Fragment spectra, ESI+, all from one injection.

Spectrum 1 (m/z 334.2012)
95.049 12 C6H7O+
107.085 10 C8H11+
156.103 8 C8H14NO2+
176.143 12 C12H18N+
270.148 9 C17H20NO2+ loss of C2H8O2
288.126 9
298.147 9
302.113 10
302.176 12 C18H24NO3+ loss of CH4O
316.122 18
316.158 55
316.189 37 C19H26NO3+ loss of H2O
317.150 32
334.201 999 C19H28NO4+ (precursor)
Annotation: The ion is C19H28NO4+. Estimated probability 0.97. Retention 256 s.
Chance of each structure for C19H27NO4 [M+H]+: Drotebanol, COc1ccc2c(c1OC)C13CCN(C)C(C2)C1(O)CCC(O)C3 (0.23); CC12CCC3C(C(O)C(=NO)C4CC(=O)CCC43C)C1CCC2=O (0.06); CC12CCC3C(CC(=NO)C4CC(=O)CC(O)C43C)C1CCC2=O (0.04); not listed (0.67)

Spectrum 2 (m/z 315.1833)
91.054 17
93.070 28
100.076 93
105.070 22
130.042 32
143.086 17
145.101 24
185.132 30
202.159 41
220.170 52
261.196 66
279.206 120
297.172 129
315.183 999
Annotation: Precursor loses H2O to 297.172, HCl to 279.206. By mass alone: 143.086 C11H11+, 105.070 C8H9+, 100.076 C5H10NO+, 93.070 C7H9+, 91.054 C7H7+. Tentative formulas, best first: C16H28ClN2O2+, score 0.16. Retention 256 s.

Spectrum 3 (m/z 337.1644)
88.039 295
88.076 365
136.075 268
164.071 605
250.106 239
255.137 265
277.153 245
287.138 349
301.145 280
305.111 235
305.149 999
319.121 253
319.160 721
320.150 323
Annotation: Tentative composition C18H25O6+. Retention 259 s.

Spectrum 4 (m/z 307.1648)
124.076 86 C7H10NO+
138.091 109 C8H12NO+
147.092 593 C9H11N2+
152.071 80 C8H10NO2+
174.091 169 C11H12NO+
175.099 388 C11H13NO+•
202.123 232 C13H16NO+
247.145 92 C14H19N2O2+ loss of C2H4O2
262.144 790 C15H20NO3+ loss of CH3NO
275.139 219 C15H19N2O3+ loss of CH4O
289.114 82
289.151 199
290.139 136 C16H20NO4+ loss of NH3
307.165 999 C16H23N2O4+ (precursor)
Annotation: The ion is C16H23N2O4+. A better scan would help confirm this. Estimated probability 0.90. Retention 260 s.

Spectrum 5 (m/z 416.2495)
87.044 21
89.060 324 C4H9O2+
117.055 999 C5H9O3+
133.086 224
161.081 113 C7H13O4+
177.112 70 C8H17O4+
335.150 16
345.132 17
363.144 30
381.156 35
398.165 27
399.168 18
399.223 77 C17H35O10+ loss of NH3
416.252 112 C17H38NO10+ (precursor)
Annotation: Tentatively COC(=O)COCCOCCOCCOCCOCCOCCOCCO or a related isomer (C17H34O10, [M+NH4]+). Estimated probability 0.52. Retention 261 s.
Chance of each structure for C17H34O10 [M+NH4]+: COC(=O)COCCOCCOCCOCCOCCOCCOCCO (0.38); not listed (0.62)

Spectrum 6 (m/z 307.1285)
196.097 65 C10H14NO3+
218.117 20 C13H16NO2+ loss of C2H3NO3
243.113 183 C14H15N2O2+ loss of CH2O2 + H2O
245.129 38 C14H17N2O2+ loss of CH2O3
246.112 51 C14H16NO3+ loss of CH3NO2
247.109 56
261.124 148 C14H17N2O3+ loss of CH2O2
272.092 34 C15H14NO4+ loss of H2O + NH3
275.105 29
275.136 29
279.134 123 C14H19N2O4+ loss of CO
289.117 51 C15H17N2O4+ loss of H2O
289.152 38
307.129 999 C15H19N2O5+ (precursor)
Annotation: Tentative composition C15H19N2O5+. A better scan would help confirm this. Estimated probability 0.71. Retention 262 s.

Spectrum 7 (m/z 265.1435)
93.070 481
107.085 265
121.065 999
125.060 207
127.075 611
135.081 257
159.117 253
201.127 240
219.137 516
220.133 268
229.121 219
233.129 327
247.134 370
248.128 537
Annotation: Precursor loses 2 H2O to 229.121, CH2O2 to 219.137, CH2O2 + H2O to 201.127. By mass alone: 159.117 C12H15+, 127.075 C7H11O2+, 125.060 C7H9O2+, 121.065 C8H9O+, 107.085 C8H11+, 93.070 C7H9+. Retention 268 s.

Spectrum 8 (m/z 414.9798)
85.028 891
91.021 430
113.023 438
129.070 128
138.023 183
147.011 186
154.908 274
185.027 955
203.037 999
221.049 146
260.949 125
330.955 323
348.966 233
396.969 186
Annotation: Precursor loses H2O to 396.969. By mass alone: 129.070 C10H9+, 113.023 C5H5O3+, 85.028 C4H5O2+. Tentative formulas, best first: C16H9FKN2O6S+, score 0.14; C15H13O8P2S+, score 0.11. Retention 268 s.

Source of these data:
Source given for the study: environmental samples
Acquired on: Q Exactive
Material: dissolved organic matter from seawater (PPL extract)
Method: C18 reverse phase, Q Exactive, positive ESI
Extract: solid phase extraction (PPL), methanol
Data set: Lab ETNP 2017 and 2018
Tags: DOM, marine metabolomes
MassIVE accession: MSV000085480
